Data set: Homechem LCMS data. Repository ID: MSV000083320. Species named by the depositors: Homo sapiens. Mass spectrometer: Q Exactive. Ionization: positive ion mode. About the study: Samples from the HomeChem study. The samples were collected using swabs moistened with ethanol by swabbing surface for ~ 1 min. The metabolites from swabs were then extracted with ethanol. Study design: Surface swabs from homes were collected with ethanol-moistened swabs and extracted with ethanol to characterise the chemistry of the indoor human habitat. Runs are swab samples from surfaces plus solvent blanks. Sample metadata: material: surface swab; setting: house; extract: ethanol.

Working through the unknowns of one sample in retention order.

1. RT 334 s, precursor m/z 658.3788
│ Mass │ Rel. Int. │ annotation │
│ 83.086 │ 84 │ C6H11+ │
│ 93.070 │ 77 │ C7H9+ │
│ 95.086 │ 84 │ C7H11+ │
│ 97.101 │ 216 │ C7H13+ │
│ 107.086 │ 133 │ C8H11+ │
│ 125.096 │ 351 │ C8H13O+ │
│ 135.117 │ 158 │ C10H15+ │
│ 145.101 │ 83 │ C11H13+ │
│ 153.091 │ 67 │ C9H13O2+ │
│ 163.112 │ 263 │ C11H15O+ │
│ 171.102 │ 84 │ C9H15O3+ │
│ 189.112 │ 263 │ C9H17O4+ │
│ 227.128 │ 999 │ C12H19O4+ │
│ 245.139 │ 68 │ C12H21O5+ │
│ 397.223 │ 317 │ C21H33O7+ │
│ 415.234 │ 148 │ C21H35O8+ │
│ 453.249 │ 273 │ C24H37O8+ │
│ 623.343 │ 208 │ C33H51O11+ (H2O + NH3 lost) │
Likely formula C33H52O12 ([M+NH4]+, ion C33H56NO12+). A better scan would help confirm this. (p = 0.71)

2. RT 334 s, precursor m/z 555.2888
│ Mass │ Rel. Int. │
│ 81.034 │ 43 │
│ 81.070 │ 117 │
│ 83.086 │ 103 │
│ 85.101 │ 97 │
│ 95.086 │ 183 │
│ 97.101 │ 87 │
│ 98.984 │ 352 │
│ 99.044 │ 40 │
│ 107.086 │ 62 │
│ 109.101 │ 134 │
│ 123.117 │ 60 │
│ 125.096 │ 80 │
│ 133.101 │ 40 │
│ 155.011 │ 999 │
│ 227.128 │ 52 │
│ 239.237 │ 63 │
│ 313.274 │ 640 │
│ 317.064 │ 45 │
Candidate ion formulas, none certain: C32H44O6P+, score 0.28. Fragments with one fitting formula: 125.096 C8H13O+, 123.117 C9H15+, 109.101 C8H13+, 107.086 C8H11+, 97.101 C7H13+, 95.086 C7H11+, 85.101 C6H13+, 83.086 C6H11+, 81.070 C6H9+.

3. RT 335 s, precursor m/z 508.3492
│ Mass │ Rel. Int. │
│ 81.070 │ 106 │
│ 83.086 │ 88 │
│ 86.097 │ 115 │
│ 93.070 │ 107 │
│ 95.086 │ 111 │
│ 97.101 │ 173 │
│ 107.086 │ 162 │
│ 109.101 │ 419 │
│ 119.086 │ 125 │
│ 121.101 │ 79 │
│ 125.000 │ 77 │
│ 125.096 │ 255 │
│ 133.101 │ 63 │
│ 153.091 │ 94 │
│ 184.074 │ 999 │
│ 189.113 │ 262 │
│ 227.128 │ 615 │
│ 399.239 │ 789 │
Fragments with one fitting formula: 133.101 C10H13+, 125.096 C8H13O+, 121.101 C9H13+, 119.086 C9H11+, 109.101 C8H13+, 107.086 C8H11+, 97.101 C7H13+, 95.086 C7H11+, 93.070 C7H9+, 86.097 C5H12N+, 83.086 C6H11+, 81.070 C6H9+.

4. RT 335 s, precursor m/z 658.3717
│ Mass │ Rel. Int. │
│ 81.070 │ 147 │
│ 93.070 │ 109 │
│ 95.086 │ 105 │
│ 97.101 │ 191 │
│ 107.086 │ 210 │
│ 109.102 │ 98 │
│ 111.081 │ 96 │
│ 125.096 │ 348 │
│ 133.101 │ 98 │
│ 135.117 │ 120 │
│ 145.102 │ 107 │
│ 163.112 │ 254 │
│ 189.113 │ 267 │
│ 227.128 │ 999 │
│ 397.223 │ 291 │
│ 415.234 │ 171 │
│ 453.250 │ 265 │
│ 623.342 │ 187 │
Candidate ion formulas, none certain: C35H52N3O9+, score 0.33. Fragments with one fitting formula: 163.112 C11H15O+, 145.102 C11H13+, 135.117 C10H15+, 133.101 C10H13+, 125.096 C8H13O+, 111.081 C7H11O+, 109.102 C8H13+, 107.086 C8H11+, 97.101 C7H13+, 95.086 C7H11+, 93.070 C7H9+, 81.070 C6H9+.

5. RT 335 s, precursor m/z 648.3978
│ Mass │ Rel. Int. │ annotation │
│ 81.070 │ 164 │ C6H9+ │
│ 97.101 │ 513 │ C7H13+ │
│ 107.086 │ 321 │ C8H11+ │
│ 109.102 │ 175 │ C8H13+ │
│ 125.096 │ 774 │ C8H13O+ │
│ 135.117 │ 269 │ C10H15+ │
│ 153.091 │ 212 │ C9H13O2+ │
│ 171.102 │ 217 │ C9H15O3+ │
│ 189.112 │ 533 │ C9H17O4+ │
│ 217.144 │ 266 │ C11H21O4+ │
│ 227.128 │ 999 │ C12H19O4+ │
│ 255.159 │ 372 │ C14H23O4+ │
│ 397.224 │ 234 │ C21H33O7+ │
│ 415.235 │ 319 │  │
│ 425.254 │ 558 │ C23H37O7+ │
│ 443.265 │ 391 │ C23H39O8+ │
│ 595.348 │ 277 │ C32H51O10+ (2 H2O + NH3 lost) │
│ 613.358 │ 245 │ C32H53O11+ (H2O + NH3 lost) │
Tentative composition C32H58NO12+.

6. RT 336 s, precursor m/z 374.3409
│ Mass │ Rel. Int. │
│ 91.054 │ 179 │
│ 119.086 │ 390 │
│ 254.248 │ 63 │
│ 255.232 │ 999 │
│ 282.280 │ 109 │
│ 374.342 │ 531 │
Tentative composition C25H44NO+. A better scan would help confirm this.

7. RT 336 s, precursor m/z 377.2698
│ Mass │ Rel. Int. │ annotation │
│ 81.070 │ 164 │ C6H9+ │
│ 91.054 │ 551 │ C7H7+ │
│ 92.058 │ 193 │  │
│ 93.070 │ 184 │ C7H9+ │
│ 95.086 │ 224 │ C7H11+ │
│ 97.065 │ 183 │ C6H9O+ │
│ 99.044 │ 130 │ C5H7O2+ │
│ 107.086 │ 230 │ C8H11+ │
│ 109.101 │ 189 │ C8H13+ │
│ 119.086 │ 999 │ C9H11+ │
│ 120.089 │ 520 │  │
│ 121.101 │ 178 │ C9H13+ │
│ 123.081 │ 166 │ C8H11O+ │
│ 125.096 │ 243 │ C8H13O+ │
│ 133.101 │ 142 │ C10H13+ │
│ 256.237 │ 249 │  │
│ 285.299 │ 178 │  │
│ 377.269 │ 231 │ C23H37O4+ precursor │
Tentative composition C23H37O4+. (p = 0.81)

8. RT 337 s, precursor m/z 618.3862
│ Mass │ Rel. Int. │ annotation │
│ 81.070 │ 206 │ C6H9+ │
│ 83.086 │ 166 │ C6H11+ │
│ 93.070 │ 113 │ C7H9+ │
│ 97.101 │ 403 │ C7H13+ │
│ 107.086 │ 185 │ C8H11+ │
│ 123.117 │ 308 │ C9H15+ │
│ 125.096 │ 611 │ C8H13O+ │
│ 133.101 │ 129 │ C10H13+ │
│ 153.092 │ 95 │ C9H13O2+ │
│ 171.102 │ 180 │ C9H15O3+ │
│ 187.133 │ 166 │ C10H19O3+ │
│ 189.112 │ 497 │ C9H17O4+ │
│ 227.128 │ 999 │ C12H19O4+ │
│ 245.138 │ 126 │ C12H21O5+ │
│ 397.223 │ 412 │ C21H33O7+ │
│ 413.254 │ 650 │ C22H37O7+ │
│ 415.234 │ 282 │ C21H35O8+ │
│ 583.349 │ 436 │ C31H51O10+ (H2O + NH3 lost) │
Tentative composition C31H56NO11+.
